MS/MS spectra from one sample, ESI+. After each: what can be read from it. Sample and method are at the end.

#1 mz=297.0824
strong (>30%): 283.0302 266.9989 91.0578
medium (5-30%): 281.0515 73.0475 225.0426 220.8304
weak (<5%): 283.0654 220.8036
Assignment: Likely iron adduct ion: FeC10H25O4S+. Estimated probability 0.68. RT 5.8 min.

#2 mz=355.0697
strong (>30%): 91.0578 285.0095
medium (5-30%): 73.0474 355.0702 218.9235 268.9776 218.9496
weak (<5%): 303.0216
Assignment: Reads as siloxane background ion. Estimated probability 0.95. RT 5.8 min.

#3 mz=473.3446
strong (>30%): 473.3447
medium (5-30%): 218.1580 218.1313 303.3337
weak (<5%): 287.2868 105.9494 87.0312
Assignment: Ion formula probably C24H50NaO7+. Another ion of the same compound would help confirm this. RT 5.9 min.

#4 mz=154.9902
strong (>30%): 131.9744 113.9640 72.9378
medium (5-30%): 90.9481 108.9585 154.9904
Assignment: Reads as inorganic or metal-containing ion. Estimated probability 0.80. RT 5.9 min.

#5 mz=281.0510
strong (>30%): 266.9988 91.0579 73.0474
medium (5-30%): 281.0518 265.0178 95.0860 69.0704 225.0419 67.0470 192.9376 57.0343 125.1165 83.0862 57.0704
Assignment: Reads as siloxane background ion. Estimated probability 0.95. RT 5.9 min.

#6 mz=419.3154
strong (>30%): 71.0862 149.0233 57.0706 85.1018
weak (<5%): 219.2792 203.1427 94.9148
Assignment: Ion C26H43O4+, likely [M+H]+ of C26H42O4; structure open. Estimated probability 0.97. RT 5.9 min.
Candidates for C26H42O4 [M+H]+, with the chance of each: 30% Diisononyl phthalate, CC(C)CCCCCCOC(=O)c1ccccc1C(=O)OCCCCCCC(C)C; 5% Bis(3,5,5-trimethylhexyl) phthalate, CC(CCOC(=O)c1ccccc1C(=O)OCCC(C)CC(C)(C)C)CC(C)(C)C; 3% bis(2,4-dimethylheptyl) benzene-1,2-dicarboxylate, CCCC(C)CC(C)COC(=O)c1ccccc1C(=O)OCC(C)CC(C)CCC; 62% other
Fragment ions: 57.0706: C4H9+; 71.0862: C5H11+; 85.1018: C6H13+; 149.0233: C8H5O3+; 203.1427: C14H19O+

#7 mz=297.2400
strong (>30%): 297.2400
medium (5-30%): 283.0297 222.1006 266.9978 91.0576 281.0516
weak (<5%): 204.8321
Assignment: Reads as siloxane background ion. This scan alone may not settle the call. Estimated probability 0.93. RT 5.9 min.

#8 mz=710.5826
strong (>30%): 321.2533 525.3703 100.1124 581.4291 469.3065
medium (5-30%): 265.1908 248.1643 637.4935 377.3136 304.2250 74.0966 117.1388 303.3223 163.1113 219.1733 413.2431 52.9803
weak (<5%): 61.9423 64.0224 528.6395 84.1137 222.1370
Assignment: Small ions: 117.1388 C6H17N2+, 100.1124 C6H14N+, 74.0966 C4H12N+. Tentative formulas, best first: C44H76N3O4+ 0.08. RT 6.1 min.

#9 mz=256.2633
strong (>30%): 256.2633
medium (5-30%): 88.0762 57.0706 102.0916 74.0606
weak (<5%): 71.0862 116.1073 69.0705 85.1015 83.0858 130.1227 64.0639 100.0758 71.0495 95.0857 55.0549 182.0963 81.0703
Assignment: Likely Palmitamide, CCCCCCCCCCCCCCCC(N)=O or a close isomer (C16H33NO, [M+H]+). Estimated probability 0.88. RT 6.1 min.
Candidates for C16H33NO [M+H]+, with the chance of each: 88% Palmitamide, CCCCCCCCCCCCCCCC(N)=O; 12% other
Fragment ions: 55.0549: C4H7+; 57.0706: C4H9+; 69.0705: C5H9+; 71.0495: C4H7O+; 71.0862: C5H11+; 74.0606: C3H8NO+; 81.0703: C6H9+; 83.0858: C6H11+; 85.1015: C6H13+; 88.0762: C4H10NO+; 95.0857: C7H11+; 100.0758: C5H10NO+; 102.0916: C5H12NO+; 116.1073: C6H14NO+; 130.1227: C7H16NO+; 256.2633: C16H34NO+ precursor

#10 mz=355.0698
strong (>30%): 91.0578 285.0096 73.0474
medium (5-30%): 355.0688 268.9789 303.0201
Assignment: Reads as siloxane background ion. Estimated probability 0.95. RT 6.2 min.

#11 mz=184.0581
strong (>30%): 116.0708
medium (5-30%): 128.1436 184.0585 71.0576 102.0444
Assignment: Ion C6H11NNaO4+, likely [M+Na]+ of C6H11NO4; structure open. Another ion of the same compound would help confirm this. Estimated probability 0.84. RT 6.3 min.
Fragment ions: 116.0708: C5H10NO2+ loss of CHNaO2; 184.0585: C6H11NNaO4+ precursor

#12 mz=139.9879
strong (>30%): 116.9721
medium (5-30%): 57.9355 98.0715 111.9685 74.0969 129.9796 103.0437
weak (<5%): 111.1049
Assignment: Reads as inorganic or metal-containing ion. Estimated probability 0.80. RT 6.3 min.

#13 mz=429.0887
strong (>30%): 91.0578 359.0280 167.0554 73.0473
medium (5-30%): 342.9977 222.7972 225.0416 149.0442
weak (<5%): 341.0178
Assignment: Reads as siloxane background ion. Estimated probability 0.95. RT 6.3 min.

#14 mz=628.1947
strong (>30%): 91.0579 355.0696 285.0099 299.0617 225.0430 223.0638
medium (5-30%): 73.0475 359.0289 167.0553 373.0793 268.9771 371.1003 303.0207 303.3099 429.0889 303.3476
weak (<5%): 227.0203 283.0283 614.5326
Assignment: Reads as siloxane background ion. Estimated probability 0.95. RT 6.4 min.

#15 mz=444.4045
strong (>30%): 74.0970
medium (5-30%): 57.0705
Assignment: Ion formula probably C26H54NO4+. Estimated probability 0.72. RT 6.5 min.
Candidates for C26H53NO4 [M+H]+, with the chance of each: 16% (1-hydroxy-3-octadecoxypropan-2-yl) N-butylcarbamate, CCCCCCCCCCCCCCCCCCOCC(CO)OC(=O)NCCCC; 84% other
Fragment ions: 57.0705: C4H9+; 74.0970: C4H12N+

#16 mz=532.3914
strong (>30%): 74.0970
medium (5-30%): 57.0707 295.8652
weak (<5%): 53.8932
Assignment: Ion formula C32H55NO3P+; adduct and structure open. Class: Benzene and substituted derivatives. This scan alone may not settle the call. Estimated probability 0.90. RT 6.5 min.
Fragment ions: 57.0707: C4H9+

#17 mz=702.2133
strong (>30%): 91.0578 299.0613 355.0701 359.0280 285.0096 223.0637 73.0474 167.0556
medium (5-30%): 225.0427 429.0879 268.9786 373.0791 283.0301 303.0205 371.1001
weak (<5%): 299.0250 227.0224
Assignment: Reads as siloxane background ion. Estimated probability 0.95. RT 6.6 min.

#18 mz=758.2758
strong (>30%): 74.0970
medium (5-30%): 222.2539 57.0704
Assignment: Small ions: 74.0970 C4H12N+, 57.0704 C4H9+. Tentative formulas, best first: C32H50NNaO16P+ 0.26. RT 6.6 min.

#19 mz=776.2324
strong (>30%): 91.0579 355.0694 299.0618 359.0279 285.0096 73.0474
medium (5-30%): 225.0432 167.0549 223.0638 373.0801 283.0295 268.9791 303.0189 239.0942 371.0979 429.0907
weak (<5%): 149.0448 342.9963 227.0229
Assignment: Reads as siloxane background ion. Estimated probability 0.95. RT 6.9 min.

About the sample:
Mass spectrometer: Q Exactive HF
Study design: Time-course untargeted metabolomics of Botrytis cinerea monocultures and cocultures with wild-type or extracellular matrix mutant Bacillus subtilis at 6, 24 and 48 h. Cell fractions were extracted with methanol and supernatants with ethyl acetate. Botrytis was also treated with purified TasA or fengycin.
Run type: blank
Method: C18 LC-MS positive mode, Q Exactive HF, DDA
Dataset: Botrytis-Bacillus - Interaction
Accession: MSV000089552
